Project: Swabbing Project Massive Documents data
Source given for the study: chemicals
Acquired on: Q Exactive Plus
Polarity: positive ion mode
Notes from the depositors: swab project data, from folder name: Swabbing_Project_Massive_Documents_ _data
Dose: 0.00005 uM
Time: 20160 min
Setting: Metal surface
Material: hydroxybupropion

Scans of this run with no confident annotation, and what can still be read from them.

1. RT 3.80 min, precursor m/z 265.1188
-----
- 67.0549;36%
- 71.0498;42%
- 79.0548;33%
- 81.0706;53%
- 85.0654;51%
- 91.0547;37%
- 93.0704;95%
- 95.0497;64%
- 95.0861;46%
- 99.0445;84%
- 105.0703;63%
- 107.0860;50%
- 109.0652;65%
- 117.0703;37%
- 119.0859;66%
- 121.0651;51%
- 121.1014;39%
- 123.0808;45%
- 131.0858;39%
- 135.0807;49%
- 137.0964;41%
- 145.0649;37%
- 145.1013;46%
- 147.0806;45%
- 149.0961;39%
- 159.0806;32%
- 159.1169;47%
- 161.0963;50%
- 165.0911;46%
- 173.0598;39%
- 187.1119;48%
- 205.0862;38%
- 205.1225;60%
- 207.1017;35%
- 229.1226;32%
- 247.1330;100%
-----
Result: Composition C13H17N2O4+; not identified further. This scan alone may not settle the call.
Fragment ions: 67.0549: C5H7+; 71.0498: C4H7O+; 79.0548: C6H7+; 81.0706: C6H9+; 85.0654: C5H9O+; 91.0547: C7H7+; 93.0704: C7H9+; 95.0497: C6H7O+; 95.0861: C7H11+; 99.0445: C5H7O2+; 105.0703: C8H9+; 107.0860: C8H11+; 109.0652: C7H9O+; 117.0703: C9H9+; 119.0859: C9H11+; 121.0651: C8H9O+; 121.1014: C9H13+; 123.0808: C8H11O+; 131.0858: C10H11+; 135.0807: C9H11O+; 137.0964: C9H13O+; 145.0649: C10H9O+; 145.1013: C11H13+; 147.0806: C10H11O+; 149.0961: C10H13O+; 159.0806: C11H11O+; 159.1169: C12H15+; 161.0963: C11H13O+; 165.0911: C10H13O2+; 173.0598: C11H9O2+; 205.0862: C12H13O3+; 207.1017: C12H15O3+

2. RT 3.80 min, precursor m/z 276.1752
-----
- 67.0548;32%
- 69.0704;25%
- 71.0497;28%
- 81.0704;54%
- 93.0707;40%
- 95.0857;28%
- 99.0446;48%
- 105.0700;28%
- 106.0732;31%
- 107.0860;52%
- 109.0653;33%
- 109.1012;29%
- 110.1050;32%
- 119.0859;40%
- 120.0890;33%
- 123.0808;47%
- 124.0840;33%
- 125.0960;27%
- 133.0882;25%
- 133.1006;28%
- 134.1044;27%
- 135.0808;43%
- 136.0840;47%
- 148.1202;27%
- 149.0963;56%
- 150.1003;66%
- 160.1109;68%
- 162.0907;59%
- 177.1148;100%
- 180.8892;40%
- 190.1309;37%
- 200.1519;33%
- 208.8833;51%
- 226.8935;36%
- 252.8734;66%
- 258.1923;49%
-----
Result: Ion formula probably C20H22N+. This spectrum alone may not be enough to confirm it.

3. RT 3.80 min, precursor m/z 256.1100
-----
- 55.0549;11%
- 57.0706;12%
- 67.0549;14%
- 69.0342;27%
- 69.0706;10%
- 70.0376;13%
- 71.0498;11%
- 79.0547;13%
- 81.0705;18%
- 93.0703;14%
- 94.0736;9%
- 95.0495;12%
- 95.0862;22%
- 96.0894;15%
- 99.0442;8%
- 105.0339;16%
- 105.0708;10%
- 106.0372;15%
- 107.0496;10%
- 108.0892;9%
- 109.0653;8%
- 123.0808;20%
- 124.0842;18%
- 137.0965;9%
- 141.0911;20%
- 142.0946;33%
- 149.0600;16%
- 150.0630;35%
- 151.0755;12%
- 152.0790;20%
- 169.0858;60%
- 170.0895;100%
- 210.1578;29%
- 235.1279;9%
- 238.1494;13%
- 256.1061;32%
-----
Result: Small ions: 105.0708 C8H9+, 95.0862 C7H11+, 93.0703 C7H9+, 81.0705 C6H9+, 79.0547 C6H7+, 71.0498 C4H7O+, 69.0706 C5H9+, 69.0342 C4H5O+, 67.0549 C5H7+, 57.0706 C4H9+, 55.0549 C4H7+.

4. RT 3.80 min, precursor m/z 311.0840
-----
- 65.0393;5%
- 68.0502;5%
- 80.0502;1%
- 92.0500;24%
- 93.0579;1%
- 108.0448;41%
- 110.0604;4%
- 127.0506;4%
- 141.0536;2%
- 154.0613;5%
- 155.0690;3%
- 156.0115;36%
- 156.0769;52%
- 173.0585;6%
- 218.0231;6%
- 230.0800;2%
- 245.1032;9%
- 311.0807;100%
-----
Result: [M+H]+ of C12H14N4O4S; probably Sulfadimethoxine, COc1cc(NS(=O)(=O)c2ccc(N)cc2)nc(OC)n1 or a near isomer.
Structure candidates for C12H14N4O4S [M+H]+, most likely first: Sulfadimethoxine, COc1cc(NS(=O)(=O)c2ccc(N)cc2)nc(OC)n1, p=0.37; Sulfadoxine, COc1ncnc(NS(=O)(=O)c2ccc(N)cc2)c1OC, p=0.11; sulphamoprine, COc1cc(OC)nc(NS(=O)(=O)c2ccc(N)cc2)n1, p=0.04; other, p=0.48
Fragment ions: 65.0393: C5H5+; 68.0502: C4H6N+; 92.0500: C6H6N+; 108.0448: C6H6NO+; 110.0604: C6H8NO+; 127.0506: C5H7N2O2+; 154.0613: C6H8N3O2+; 156.0115: C6H6NO2S+; 156.0769: C6H10N3O2+; 173.0585: C9H7N3O+•; 218.0231: C6H8N3O4S+; 245.1032: C12H13N4O2+; 311.0807: C12H15N4O4S+ (precursor)

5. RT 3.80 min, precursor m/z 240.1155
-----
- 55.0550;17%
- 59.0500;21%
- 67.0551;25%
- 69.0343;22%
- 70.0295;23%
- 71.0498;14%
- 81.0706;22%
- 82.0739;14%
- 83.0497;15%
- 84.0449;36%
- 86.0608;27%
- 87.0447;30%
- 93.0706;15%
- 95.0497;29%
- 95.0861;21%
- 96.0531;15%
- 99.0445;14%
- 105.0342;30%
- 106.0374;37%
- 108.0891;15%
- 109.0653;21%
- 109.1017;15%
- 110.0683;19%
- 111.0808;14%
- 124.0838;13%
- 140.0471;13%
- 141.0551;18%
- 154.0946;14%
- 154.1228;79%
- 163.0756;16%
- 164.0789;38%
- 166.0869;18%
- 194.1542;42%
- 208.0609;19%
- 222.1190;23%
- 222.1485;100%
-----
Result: Small ions: 109.1017 C8H13+, 95.0861 C7H11+, 93.0706 C7H9+, 86.0608 C4H8NO+, 84.0449 C4H6NO+, 83.0497 C5H7O+, 81.0706 C6H9+, 71.0498 C4H7O+, 70.0295 C3H4NO+, 69.0343 C4H5O+, 67.0551 C5H7+, 59.0500 C3H7O+, 55.0550 C4H7+. Possible markers: 84.0449 (glutamate or glutamine fragment).

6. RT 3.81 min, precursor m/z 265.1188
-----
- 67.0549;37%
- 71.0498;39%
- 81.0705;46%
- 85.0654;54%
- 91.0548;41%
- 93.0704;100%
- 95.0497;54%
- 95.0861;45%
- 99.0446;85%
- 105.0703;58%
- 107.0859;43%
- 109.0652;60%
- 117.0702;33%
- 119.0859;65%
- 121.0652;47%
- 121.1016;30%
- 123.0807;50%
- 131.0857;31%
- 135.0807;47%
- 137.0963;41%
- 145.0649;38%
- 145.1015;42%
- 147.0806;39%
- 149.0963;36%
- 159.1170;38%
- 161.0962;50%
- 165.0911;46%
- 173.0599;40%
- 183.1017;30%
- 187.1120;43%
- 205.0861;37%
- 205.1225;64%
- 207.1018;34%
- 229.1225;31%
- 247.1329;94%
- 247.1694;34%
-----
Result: Likely Phenylacetylglutamine, NC(=O)CCC(NC(=O)Cc1ccccc1)C(=O)O (C13H16N2O4, [M+H]+). This scan alone may not settle the call.
Structure candidates for C13H16N2O4 [M+H]+, most likely first: Phenylacetylglutamine, NC(=O)CCC(NC(=O)Cc1ccccc1)C(=O)O, p=0.73; other, p=0.27
Fragment ions: 67.0549: C5H7+; 71.0498: C4H7O+; 81.0705: C6H9+; 85.0654: C5H9O+; 91.0548: C7H7+ benzyl/tropylium; 93.0704: C7H9+; 95.0497: C6H7O+; 95.0861: C7H11+; 99.0446: C5H7O2+; 105.0703: C8H9+; 107.0859: C8H11+; 109.0652: C7H9O+; 117.0702: C9H9+; 119.0859: C9H11+; 121.0652: C8H9O+; 121.1016: C9H13+; 123.0807: C8H11O+; 131.0857: C10H11+; 135.0807: C9H11O+; 137.0963: C9H13O+; 145.0649: C10H9O+; 145.1015: C11H13+; 147.0806: C10H11O+; 149.0963: C10H13O+; 159.1170: C12H15+; 161.0962: C11H13O+; 165.0911: C10H13O2+; 173.0599: C11H9O2+; 183.1017: C10H15O3+; 205.0861: C12H13O3+; 207.1018: C12H15O3+

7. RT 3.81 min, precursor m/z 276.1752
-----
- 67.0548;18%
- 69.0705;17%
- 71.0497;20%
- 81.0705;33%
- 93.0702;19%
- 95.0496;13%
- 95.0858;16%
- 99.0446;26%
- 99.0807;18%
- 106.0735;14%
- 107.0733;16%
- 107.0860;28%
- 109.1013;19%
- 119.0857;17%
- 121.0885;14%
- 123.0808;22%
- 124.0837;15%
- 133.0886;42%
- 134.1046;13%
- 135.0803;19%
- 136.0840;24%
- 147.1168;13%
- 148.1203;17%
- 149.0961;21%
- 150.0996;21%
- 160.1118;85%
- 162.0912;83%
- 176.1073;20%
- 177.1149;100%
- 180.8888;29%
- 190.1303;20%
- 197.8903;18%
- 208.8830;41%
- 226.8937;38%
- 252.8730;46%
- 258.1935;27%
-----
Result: Ion formula probably C20H22N+. This spectrum alone may not be enough to confirm it.

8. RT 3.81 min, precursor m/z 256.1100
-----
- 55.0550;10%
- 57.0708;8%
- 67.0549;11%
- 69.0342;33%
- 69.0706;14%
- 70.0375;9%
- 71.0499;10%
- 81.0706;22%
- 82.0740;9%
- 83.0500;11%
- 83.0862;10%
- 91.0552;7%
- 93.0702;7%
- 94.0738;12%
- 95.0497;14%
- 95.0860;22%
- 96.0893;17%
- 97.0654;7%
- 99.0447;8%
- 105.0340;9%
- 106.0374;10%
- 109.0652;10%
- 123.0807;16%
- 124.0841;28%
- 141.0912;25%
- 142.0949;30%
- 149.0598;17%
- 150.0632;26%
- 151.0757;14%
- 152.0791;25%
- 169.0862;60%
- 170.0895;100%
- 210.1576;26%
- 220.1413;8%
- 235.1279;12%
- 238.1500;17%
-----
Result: Small ions: 99.0447 C5H7O2+, 97.0654 C6H9O+, 95.0860 C7H11+, 95.0497 C6H7O+, 93.0702 C7H9+, 91.0552 C7H7+, 83.0862 C6H11+, 83.0500 C5H7O+, 81.0706 C6H9+, 71.0499 C4H7O+, 69.0706 C5H9+, 69.0342 C4H5O+, 67.0549 C5H7+, 57.0708 C4H9+, 55.0550 C4H7+.
